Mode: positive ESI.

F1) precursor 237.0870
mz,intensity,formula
70.0654,41,C4H8N+ (loss of C7H5NO4)
80.0498,25,C5H6N+ (loss of C6H7NO4)
124.0875,21,
134.0969,66,C9H12N+ (loss of C2HNO4)
137.0716,24,C7H9N2O+ (loss of C4H4O3)
138.0530,27,
140.0686,19,
163.1237,43,
164.0713,44,C9H10NO2+ (loss of C2H3NO2)
237.0858,100,C11H13N2O4+ (precursor)
-> Ion formula probably C11H13N2O4+. A better scan would help confirm this. Confidence 0.83. Energy setting: 30.

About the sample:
Acquired on: Thermo Orbitrap Exploris 480
Material: feces
Clinical group: ME/CFS patient
Extract: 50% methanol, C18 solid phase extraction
This injection: condition: MECFS; sample source: Fecal sample
Study: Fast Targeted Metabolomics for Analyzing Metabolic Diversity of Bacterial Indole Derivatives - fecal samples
